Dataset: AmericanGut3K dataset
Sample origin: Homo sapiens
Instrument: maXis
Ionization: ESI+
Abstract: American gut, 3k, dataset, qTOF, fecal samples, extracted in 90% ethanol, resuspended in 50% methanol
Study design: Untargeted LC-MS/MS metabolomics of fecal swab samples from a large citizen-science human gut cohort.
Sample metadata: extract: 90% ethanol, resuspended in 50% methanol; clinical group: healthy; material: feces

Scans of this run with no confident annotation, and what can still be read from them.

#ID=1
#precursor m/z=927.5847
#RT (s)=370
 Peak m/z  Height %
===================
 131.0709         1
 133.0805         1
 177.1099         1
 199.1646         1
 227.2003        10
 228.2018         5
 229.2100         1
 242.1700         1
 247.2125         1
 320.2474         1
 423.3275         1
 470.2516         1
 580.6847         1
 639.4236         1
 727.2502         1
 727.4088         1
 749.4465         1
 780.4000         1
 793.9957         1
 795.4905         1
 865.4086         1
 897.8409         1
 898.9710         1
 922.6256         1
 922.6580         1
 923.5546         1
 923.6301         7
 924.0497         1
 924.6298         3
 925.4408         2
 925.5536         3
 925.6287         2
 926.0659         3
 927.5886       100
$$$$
Ion formula probably C44H88NaO18+. This scan alone may not settle the call.

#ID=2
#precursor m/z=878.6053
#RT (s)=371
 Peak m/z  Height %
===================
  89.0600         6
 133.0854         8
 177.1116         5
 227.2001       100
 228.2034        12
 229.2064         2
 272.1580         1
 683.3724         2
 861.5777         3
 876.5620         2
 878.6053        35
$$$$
Likely CCCCCCCCCCCC(=O)OCCOCCOCCOCCOCCOCCOCCOCCOCCOCCOCCOCCOCCOCCOCCO or a close isomer (C42H84O17, [M+NH4]+). Confidence 0.76.
Candidates for C42H84O17 [M+NH4]+, with the chance of each: CCCCCCCCCCCC(=O)OCCOCCOCCOCCOCCOCCOCCOCCOCCOCCOCCOCCOCCOCCOCCO, p=0.76 | none of these, p=0.24
Peaks: 878.6053 = C42H88NO17+ precursor | 227.2001 = C14H27O2+ | 177.1116 = C8H17O4+ | 133.0854 = C6H13O3+ | 89.0600 = C4H9O2+

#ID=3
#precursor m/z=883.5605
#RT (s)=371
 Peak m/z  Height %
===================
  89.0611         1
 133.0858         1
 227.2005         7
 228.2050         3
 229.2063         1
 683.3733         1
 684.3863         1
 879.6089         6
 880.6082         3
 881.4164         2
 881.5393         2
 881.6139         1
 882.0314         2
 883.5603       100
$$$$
[M+Na]+ of C42H84O17; a weak lead is CCCCCCCCCCCC(=O)OCCOCCOCCOCCOCCOCCOCCOCCOCCOCCOCCOCCOCCOCCOCCO or something close to it.

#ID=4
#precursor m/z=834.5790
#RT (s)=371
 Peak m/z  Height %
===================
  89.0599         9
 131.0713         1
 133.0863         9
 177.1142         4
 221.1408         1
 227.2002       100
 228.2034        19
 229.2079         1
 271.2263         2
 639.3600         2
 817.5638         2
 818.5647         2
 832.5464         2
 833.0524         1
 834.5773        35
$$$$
Likely CCCCCCCCCCCC(=O)OCCOCCOCCOCCOCCOCCOCCOCCOCCOCCOCCOCCOCCOCCO or a close isomer (C40H80O16, [M+NH4]+). Class: Fatty Acyls. Confidence 0.76.
Candidates for C40H80O16 [M+NH4]+, with the chance of each: CCCCCCCCCCCC(=O)OCCOCCOCCOCCOCCOCCOCCOCCOCCOCCOCCOCCOCCOCCO, p=0.76 | none of these, p=0.24
Peaks: 834.5773 = C40H84NO16+ precursor | 227.2002 = C14H27O2+ | 133.0863 = C6H13O3+ | 89.0599 = C4H9O2+

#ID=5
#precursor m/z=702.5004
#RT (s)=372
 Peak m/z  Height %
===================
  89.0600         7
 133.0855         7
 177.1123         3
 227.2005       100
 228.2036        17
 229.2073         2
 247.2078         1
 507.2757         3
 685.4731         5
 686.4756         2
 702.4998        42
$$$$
Likely CCCCCCCCCCCC(=O)OCCOCCOCCOCCOCCOCCOCCOCCOCCOCCOCCO or a close isomer (C34H68O13, [M+NH4]+). Class: Fatty Acyls. Confidence 0.75.
Candidates for C34H68O13 [M+NH4]+, with the chance of each: CCCCCCCCCCCC(=O)OCCOCCOCCOCCOCCOCCOCCOCCOCCOCCOCCO, p=0.75 | none of these, p=0.25
Peaks: 702.4998 = C34H72NO13+ precursor | 685.4731 = C34H69O13+ (NH3 lost) | 227.2005 = C14H27O2+ | 133.0855 = C6H13O3+ | 89.0600 = C4H9O2+

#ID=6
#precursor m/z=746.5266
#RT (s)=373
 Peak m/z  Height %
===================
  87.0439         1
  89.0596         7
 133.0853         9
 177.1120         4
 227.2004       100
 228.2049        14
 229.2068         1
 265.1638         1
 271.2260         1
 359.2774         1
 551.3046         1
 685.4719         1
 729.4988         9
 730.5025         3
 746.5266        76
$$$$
Likely CCCCCCCCCCCC(=O)OCCOCCOCCOCCOCCOCCOCCOCCOCCOCCOCCOCCO or a close isomer (C36H72O14, [M+NH4]+). Class: Fatty Acyls. Confidence 0.72.
Candidates for C36H72O14 [M+NH4]+, with the chance of each: CCCCCCCCCCCC(=O)OCCOCCOCCOCCOCCOCCOCCOCCOCCOCCOCCOCCO, p=0.72 | none of these, p=0.28
Peaks: 746.5266 = C36H76NO14+ precursor | 729.4988 = C36H73O14+ (NH3 lost) | 227.2004 = C14H27O2+ | 133.0853 = C6H13O3+ | 89.0596 = C4H9O2+

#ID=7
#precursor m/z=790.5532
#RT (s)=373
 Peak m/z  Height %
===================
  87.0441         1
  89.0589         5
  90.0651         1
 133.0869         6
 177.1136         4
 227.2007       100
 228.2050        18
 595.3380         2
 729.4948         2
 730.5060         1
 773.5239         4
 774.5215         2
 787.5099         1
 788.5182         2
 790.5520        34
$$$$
Likely CCCCCCCCCCCC(=O)OCCOCCOCCOCCOCCOCCOCCOCCOCCOCCOCCOCCOCCO or a close isomer (C38H76O15, [M+NH4]+). Class: Fatty Acyls. Confidence 0.74.
Candidates for C38H76O15 [M+NH4]+, with the chance of each: CCCCCCCCCCCC(=O)OCCOCCOCCOCCOCCOCCOCCOCCOCCOCCOCCOCCOCCO, p=0.74 | none of these, p=0.26
Peaks: 790.5520 = C38H80NO15+ precursor | 773.5239 = C38H77O15+ (NH3 lost) | 227.2007 = C14H27O2+ | 89.0589 = C4H9O2+

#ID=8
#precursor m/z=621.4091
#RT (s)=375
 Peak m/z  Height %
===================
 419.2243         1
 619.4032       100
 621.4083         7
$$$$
Ion C30H60NaO11+, likely [M+Na]+ of C30H60O11; structure open. What was isolated is the M+2 isotope of that ion. Confidence 0.79.
